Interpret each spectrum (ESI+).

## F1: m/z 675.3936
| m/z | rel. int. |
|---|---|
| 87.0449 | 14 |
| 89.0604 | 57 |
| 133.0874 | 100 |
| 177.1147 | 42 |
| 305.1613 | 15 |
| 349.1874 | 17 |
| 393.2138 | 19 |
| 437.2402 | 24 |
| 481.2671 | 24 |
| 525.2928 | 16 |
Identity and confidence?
Small ions: 89.0604 C4H9O2+, 87.0449 C4H7O2+. Often a marker: 89.0604 (polyethylene glycol unit); isomers are possible. RT = 3.9 min

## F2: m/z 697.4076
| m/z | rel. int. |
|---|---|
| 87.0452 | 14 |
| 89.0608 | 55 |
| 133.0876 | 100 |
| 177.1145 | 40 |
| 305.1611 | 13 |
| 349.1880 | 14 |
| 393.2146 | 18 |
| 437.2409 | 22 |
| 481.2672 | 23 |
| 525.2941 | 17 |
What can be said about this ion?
Small ions: 89.0608 C4H9O2+, 87.0452 C4H7O2+. Often a marker: 89.0608 (polyethylene glycol unit); isomers are possible. RT = 3.9 min

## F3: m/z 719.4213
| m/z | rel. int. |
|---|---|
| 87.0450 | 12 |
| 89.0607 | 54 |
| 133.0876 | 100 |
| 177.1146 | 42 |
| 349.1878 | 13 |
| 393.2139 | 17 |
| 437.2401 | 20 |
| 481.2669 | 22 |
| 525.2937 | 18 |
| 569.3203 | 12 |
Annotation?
Small ions: 89.0607 C4H9O2+, 87.0450 C4H7O2+. Often a marker: 89.0607 (polyethylene glycol unit); isomers are possible. RT = 4.0 min

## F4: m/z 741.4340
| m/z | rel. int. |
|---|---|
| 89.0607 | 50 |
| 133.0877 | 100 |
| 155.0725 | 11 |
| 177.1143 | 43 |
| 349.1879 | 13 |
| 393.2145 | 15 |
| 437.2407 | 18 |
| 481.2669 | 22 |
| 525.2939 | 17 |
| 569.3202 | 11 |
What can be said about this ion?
Small ions: 89.0607 C4H9O2+. Often a marker: 89.0607 (polyethylene glycol unit); isomers are possible. RT = 4.0 min

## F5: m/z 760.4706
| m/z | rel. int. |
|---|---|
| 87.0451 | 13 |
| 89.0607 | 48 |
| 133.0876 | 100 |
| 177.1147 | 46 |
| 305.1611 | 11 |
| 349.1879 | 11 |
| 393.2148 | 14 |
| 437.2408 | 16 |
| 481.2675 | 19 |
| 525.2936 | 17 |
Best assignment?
Small ions: 89.0607 C4H9O2+, 87.0451 C4H7O2+. Often a marker: 89.0607 (polyethylene glycol unit); isomers are possible. RT = 4.0 min

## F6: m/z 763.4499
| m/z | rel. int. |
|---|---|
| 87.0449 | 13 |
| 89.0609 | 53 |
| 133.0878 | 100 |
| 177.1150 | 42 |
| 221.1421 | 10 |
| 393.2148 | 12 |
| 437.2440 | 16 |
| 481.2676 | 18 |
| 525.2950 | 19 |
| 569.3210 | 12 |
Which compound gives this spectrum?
Small ions: 89.0609 C4H9O2+, 87.0449 C4H7O2+. Often a marker: 89.0609 (polyethylene glycol unit); isomers are possible. RT = 4.0 min

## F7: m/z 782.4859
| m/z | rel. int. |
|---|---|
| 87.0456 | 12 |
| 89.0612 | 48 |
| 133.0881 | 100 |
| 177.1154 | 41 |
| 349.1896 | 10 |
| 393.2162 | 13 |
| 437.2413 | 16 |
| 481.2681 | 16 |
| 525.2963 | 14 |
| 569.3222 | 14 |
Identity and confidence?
Small ions: 89.0612 C4H9O2+, 87.0456 C4H7O2+. Often a marker: 89.0612 (polyethylene glycol unit); isomers are possible. RT = 4.1 min

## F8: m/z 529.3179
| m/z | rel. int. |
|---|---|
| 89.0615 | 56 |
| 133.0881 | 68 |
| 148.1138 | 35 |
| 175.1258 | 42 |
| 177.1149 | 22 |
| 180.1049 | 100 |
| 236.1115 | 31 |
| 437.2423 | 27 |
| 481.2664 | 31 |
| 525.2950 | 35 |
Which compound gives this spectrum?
No confident match or formula. RT = 4.1 min

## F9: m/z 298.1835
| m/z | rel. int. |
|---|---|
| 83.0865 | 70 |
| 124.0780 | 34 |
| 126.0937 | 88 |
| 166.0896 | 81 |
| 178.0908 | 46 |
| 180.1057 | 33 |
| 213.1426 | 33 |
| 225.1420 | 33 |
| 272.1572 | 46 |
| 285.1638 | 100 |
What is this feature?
Small ions: 83.0865 C6H11+. RT = 4.1 min

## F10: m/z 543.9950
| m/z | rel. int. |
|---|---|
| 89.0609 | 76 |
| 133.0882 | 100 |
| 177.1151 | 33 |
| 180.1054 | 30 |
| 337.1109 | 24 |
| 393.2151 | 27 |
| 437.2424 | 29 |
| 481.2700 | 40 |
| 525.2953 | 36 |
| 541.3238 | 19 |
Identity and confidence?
Small ions: 89.0609 C4H9O2+. Often a marker: 89.0609 (polyethylene glycol unit); isomers are possible. RT = 4.1 min

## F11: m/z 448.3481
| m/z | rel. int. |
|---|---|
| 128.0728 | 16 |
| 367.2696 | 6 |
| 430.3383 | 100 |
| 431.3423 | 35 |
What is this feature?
Mass differences fit H2O to 430.3383. Ranked ion formulas (unconfirmed): C24H50NO4S+ 0.13. RT = 4.1 min

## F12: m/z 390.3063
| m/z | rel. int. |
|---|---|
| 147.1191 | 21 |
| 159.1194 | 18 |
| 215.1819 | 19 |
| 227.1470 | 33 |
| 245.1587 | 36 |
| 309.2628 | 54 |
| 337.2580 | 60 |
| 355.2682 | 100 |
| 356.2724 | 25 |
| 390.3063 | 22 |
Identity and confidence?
Mass differences fit H2O + NH3 to 355.2682. Ranked ion formulas (unconfirmed): C21H44NO3S+ 0.11. RT = 4.1 min

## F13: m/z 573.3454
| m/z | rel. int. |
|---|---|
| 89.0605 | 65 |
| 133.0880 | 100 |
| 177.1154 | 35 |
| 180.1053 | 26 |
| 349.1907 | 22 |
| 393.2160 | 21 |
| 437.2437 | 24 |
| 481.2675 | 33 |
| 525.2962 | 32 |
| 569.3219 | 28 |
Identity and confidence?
Small ions: 89.0605 C4H9O2+. Often a marker: 89.0605 (polyethylene glycol unit); isomers are possible. RT = 4.1 min

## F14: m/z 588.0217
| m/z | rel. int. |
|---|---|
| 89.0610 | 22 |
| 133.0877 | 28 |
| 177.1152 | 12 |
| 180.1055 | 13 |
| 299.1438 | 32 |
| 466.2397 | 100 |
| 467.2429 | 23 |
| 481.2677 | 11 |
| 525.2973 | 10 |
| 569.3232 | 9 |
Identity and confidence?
Small ions: 89.0610 C4H9O2+. Often a marker: 89.0610 (polyethylene glycol unit); isomers are possible. RT = 4.2 min

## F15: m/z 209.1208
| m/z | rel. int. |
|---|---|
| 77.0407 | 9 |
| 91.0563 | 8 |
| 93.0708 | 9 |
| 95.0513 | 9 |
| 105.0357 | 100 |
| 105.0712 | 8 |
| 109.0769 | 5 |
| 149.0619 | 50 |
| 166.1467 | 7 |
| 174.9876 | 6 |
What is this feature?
Ranked ion formulas (unconfirmed): C9H21O3S+ 0.32. RT = 4.2 min

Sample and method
Organism or sample type: Homo sapiens
Mass spectrometer: impact
Method: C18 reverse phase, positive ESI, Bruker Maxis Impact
Extract: methanol-water (1:1)
Clinical group: type 1 diabetes
Material: feces
Dataset: SEED Grants - - Fecal
Tags: GNPS, SEED Grants, Metabolomics, Fecal
